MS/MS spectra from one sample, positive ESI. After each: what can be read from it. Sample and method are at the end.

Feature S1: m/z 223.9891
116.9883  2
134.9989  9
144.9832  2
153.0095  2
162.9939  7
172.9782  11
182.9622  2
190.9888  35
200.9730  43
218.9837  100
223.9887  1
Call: Likely metal adduct ion. (p = 0.58). RT = 34 s

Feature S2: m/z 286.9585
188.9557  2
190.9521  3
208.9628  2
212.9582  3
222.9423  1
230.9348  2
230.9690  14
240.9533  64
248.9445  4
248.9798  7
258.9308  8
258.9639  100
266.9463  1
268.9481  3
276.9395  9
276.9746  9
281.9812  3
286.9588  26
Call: Likely inorganic or metal-containing ion. (p = 0.80). RT = 35 s

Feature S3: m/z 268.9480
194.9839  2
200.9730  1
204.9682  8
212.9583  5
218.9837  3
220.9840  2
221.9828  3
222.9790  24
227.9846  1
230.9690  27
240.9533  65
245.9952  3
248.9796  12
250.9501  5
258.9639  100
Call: Likely inorganic or metal-containing ion. (p = 0.80). RT = 35 s

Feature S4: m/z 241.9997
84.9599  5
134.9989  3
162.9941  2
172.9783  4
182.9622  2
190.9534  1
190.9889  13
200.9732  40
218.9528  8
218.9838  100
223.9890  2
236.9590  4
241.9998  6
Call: Likely inorganic or metal-containing ion. (p = 0.80). RT = 35 s

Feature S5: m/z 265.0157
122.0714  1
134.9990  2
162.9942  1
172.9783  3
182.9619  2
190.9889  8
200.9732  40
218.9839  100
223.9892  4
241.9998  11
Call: Likely metal adduct ion. (p = 0.66). RT = 35 s

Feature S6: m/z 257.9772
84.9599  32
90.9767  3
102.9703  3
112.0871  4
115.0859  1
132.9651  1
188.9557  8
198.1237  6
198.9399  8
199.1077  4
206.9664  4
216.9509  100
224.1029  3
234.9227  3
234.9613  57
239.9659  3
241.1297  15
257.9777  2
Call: Likely inorganic or metal-containing ion. (p = 0.80). RT = 35 s

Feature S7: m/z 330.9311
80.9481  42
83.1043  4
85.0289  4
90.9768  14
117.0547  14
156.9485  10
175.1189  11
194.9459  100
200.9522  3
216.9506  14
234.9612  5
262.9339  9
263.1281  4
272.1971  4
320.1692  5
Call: Likely inorganic or metal-containing ion. (p = 0.80). RT = 36 s

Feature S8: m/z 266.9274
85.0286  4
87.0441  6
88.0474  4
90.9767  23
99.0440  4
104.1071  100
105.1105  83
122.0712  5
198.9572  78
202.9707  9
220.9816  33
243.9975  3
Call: Formula: undetermined. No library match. RT = 36 s

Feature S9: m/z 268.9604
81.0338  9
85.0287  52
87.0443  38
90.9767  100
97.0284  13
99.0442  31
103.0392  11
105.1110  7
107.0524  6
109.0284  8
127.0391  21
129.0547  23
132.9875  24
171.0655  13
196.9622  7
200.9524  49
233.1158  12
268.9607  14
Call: Likely inorganic or metal-containing ion. This scan alone may not settle the call. (p = 0.78). RT = 37 s

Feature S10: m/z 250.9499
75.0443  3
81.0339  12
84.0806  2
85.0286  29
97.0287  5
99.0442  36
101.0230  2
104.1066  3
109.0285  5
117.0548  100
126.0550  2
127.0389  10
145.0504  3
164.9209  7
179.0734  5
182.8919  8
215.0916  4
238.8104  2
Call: Likely inorganic or metal-containing ion. This scan alone may not settle the call. (p = 0.78). RT = 37 s

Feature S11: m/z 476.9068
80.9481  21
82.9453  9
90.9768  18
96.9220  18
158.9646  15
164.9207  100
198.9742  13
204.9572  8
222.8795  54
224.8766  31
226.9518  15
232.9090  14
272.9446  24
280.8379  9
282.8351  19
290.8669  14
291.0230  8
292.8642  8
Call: Likely inorganic or metal-containing ion. (p = 0.80). RT = 38 s

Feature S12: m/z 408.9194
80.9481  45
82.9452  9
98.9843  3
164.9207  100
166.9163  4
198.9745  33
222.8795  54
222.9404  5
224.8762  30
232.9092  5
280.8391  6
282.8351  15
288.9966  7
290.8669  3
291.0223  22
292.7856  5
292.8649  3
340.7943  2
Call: Likely inorganic or metal-containing ion. (p = 0.80). RT = 38 s

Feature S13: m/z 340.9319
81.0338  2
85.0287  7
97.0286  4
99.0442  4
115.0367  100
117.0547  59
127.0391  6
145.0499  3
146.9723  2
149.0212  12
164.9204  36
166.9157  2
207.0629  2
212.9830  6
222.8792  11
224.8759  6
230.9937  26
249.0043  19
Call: Likely inorganic or metal-containing ion. This scan alone may not settle the call. (p = 0.78). RT = 38 s

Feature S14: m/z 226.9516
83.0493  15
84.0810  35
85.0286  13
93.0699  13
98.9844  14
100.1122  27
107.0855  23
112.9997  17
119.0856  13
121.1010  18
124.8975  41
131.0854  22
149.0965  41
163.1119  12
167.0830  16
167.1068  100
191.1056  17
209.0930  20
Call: Likely inorganic or metal-containing ion. This scan alone may not settle the call. (p = 0.78). RT = 39 s

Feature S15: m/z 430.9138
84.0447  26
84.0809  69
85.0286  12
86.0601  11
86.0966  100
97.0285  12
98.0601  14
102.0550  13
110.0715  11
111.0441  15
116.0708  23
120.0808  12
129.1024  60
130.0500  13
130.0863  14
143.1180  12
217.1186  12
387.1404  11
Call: Likely inorganic or metal-containing ion. This scan alone may not settle the call. (p = 0.78). RT = 39 s

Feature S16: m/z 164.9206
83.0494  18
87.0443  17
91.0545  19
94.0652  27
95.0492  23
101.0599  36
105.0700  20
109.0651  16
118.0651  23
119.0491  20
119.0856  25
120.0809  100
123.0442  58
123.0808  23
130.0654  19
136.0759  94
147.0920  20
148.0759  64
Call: Formula: undetermined. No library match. RT = 40 s

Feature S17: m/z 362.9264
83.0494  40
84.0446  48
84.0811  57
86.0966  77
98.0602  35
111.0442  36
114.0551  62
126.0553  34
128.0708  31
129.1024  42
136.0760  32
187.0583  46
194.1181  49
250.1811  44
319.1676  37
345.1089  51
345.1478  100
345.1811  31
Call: Likely inorganic or metal-containing ion. This scan alone may not settle the call. (p = 0.78). RT = 40 s

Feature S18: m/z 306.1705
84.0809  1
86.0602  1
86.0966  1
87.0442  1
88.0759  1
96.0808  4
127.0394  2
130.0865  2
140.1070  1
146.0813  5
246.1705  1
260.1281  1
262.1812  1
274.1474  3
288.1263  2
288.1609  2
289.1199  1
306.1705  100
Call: Losses from the precursor: H2O to 288.1609, CO2 to 262.1812, C2H6O to 260.1281. Fragment formulas: 146.0813 C6H12NO3+, 96.0808 C6H10N+. Best ion formula, uncertain: C17H24NO4+. (p = 0.89). RT = 40 s

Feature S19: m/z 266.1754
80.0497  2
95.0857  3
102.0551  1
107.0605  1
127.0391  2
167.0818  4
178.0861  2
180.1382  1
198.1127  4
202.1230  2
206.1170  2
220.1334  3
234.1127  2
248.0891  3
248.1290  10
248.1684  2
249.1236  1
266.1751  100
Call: Losses from the precursor: C2H6O to 220.1334, C5H8 to 198.1127. Best ion formula, uncertain: C15H24NO3+. RT = 42 s

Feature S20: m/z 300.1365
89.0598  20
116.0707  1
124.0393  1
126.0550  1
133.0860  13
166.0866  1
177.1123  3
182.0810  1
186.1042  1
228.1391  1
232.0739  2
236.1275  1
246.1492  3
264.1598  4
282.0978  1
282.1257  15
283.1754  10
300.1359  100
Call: Losses from the precursor: H2O to 282.1257. Candidate ion formulas, none certain: C14H23NO4P+ (68% of fragment height); C15H23ClNO3+ (77% of fragment height). Assuming C14H23NO4P+: fragment formulas: 282.1257 C14H21NO3P+, 232.0739 C9H15NO4P+. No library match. RT = 43 s

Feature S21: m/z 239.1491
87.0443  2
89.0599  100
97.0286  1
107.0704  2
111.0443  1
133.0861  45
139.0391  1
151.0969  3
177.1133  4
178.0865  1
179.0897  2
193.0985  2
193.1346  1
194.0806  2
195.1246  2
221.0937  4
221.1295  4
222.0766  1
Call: [M+H]+ of C10H22O6; probably pentaethylene glycol, OCCOCCOCCOCCOCCO or a near isomer. (p = 0.83). RT = 43 s.
Structure candidates for C10H22O6 [M+H]+, most likely first: pentaethylene glycol, OCCOCCOCCOCCOCCO: 0.42 | something else: 0.58

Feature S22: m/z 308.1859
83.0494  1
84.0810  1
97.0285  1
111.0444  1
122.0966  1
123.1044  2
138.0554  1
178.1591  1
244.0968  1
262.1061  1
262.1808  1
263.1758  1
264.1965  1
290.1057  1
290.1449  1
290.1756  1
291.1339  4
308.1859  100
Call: Losses from the precursor: H2O to 290.1756, CO2 to 264.1965, CH2O2 to 262.1808. Peaks explained: 290.1756 C17H24NO3+, 264.1965 C16H26NO2+, 178.1591 C12H20N+, 138.0554 C7H8NO2+, 111.0444 C6H7O2+, 97.0285 C5H5O2+. Best ion formula, uncertain: C17H26NO4+. (p = 0.57). RT = 44 s

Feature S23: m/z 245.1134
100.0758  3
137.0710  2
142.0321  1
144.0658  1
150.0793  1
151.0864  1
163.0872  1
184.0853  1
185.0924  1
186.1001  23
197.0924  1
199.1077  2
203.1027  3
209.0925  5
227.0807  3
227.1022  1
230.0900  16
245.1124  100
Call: Losses from the precursor: 2 H2O to 209.0925, C2H2O to 203.1027. Peaks explained: 209.0925 C10H13N2O3+, 203.1027 C8H15N2O4+, 100.0758 C5H10NO+. Likely Palythine, COC1=C(NCC(=O)O)CC(O)(CO)CC1=N (C10H16N2O5, [M+H]+). (p = 0.77). RT = 44 s.
Structure candidates for C10H16N2O5 [M+H]+, most likely first: Palythine, COC1=C(NCC(=O)O)CC(O)(CO)CC1=N: 0.77 | something else: 0.23

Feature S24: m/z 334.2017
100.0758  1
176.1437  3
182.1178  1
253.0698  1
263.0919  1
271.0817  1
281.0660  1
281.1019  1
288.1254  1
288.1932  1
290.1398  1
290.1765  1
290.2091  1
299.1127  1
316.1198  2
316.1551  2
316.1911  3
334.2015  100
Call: Losses from the precursor: H2O to 316.1911. Assigned ions: 316.1911 C19H26NO3+, 290.1398 C16H20NO4+, 176.1437 C12H18N+. Best ion formula, uncertain: C19H28NO4+. (p = 0.76). RT = 44 s

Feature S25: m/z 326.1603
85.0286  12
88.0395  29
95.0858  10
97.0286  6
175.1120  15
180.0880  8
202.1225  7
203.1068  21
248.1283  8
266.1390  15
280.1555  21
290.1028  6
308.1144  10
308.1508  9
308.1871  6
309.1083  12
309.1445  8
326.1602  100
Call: Losses from the precursor: H2O to 308.1508, CH2O2 to 280.1555, C2H4O2 to 266.1390. C16H24NO6+; most likely C16H23NO6 as [M+H]+. No structure assigned. (p = 0.84). RT = 45 s

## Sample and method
Source given for the study: Ocean Environmental Samples
Acquired on: Q Exactive
Method: Q Exactive
Setting: ocean, CCE P2107 cruise
Data set: 220420 CCEP2107JA EnvMetabOrbi
Keywords: Ocean
